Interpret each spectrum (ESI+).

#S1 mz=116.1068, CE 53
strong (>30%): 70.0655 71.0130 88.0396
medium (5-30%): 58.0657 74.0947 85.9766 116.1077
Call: The ion is C6H14NO+. A better scan would help confirm this. Much of the strong signal is not assigned to this ion. The spectrum may be mixed. tR 1958 s.

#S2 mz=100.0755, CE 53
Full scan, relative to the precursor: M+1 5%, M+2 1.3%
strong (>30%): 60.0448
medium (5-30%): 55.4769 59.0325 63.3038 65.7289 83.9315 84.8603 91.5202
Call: The ion is C5H10NO+. (p = 0.99). tR 1961 s.
Peak formulas, by exact mass: 60.0448 C2H6NO+

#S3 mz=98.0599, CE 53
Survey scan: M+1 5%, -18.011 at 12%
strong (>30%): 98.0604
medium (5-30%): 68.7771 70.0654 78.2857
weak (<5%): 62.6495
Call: The ion is C5H8NO+. A better scan would help confirm this. tR 1961 s.

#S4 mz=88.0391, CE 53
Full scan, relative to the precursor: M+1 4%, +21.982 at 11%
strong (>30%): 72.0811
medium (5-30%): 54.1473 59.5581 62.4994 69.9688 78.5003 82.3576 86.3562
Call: Best ion formula, uncertain: C3H6NO2+. A better scan would help confirm this. Much of the strong signal is not assigned to this ion. tR 1961 s.

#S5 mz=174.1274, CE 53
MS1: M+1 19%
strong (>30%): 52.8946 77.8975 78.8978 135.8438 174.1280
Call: Best ion formula, uncertain: C12H16N+. Much of the strong signal is not assigned to this ion. tR 1962 s.

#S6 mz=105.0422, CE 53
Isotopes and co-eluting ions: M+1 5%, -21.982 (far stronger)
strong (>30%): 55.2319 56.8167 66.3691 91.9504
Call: The ion is C4H6N2Na+. Another ion of the same compound would help confirm this. Much of the strong signal is not assigned to this ion. tR 1965 s.

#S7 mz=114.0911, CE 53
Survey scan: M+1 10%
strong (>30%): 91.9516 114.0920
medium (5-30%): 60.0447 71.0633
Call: Best ion formula, uncertain: C6H12NO+. tR 1961 s.

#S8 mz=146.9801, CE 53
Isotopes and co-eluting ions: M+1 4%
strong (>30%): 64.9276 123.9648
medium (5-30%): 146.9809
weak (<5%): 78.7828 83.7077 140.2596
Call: Likely inorganic or metal-containing ion. (p = 0.80). tR 1964 s.

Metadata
Species: Rattus norvegicus
Instrument: Thermo Q Exactive Orbitrap
Preparation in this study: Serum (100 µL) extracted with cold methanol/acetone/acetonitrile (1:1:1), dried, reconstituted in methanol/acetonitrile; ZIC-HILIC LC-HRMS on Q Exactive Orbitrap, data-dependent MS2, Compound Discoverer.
Sample metadata: health: control (group housed); material: serum; treatment: vehicle (saline); time: 3 weeks treatment; chromatography: HILIC; SeQuant ZIC-HILIC (150 x 2.1mm,5um)
Dataset: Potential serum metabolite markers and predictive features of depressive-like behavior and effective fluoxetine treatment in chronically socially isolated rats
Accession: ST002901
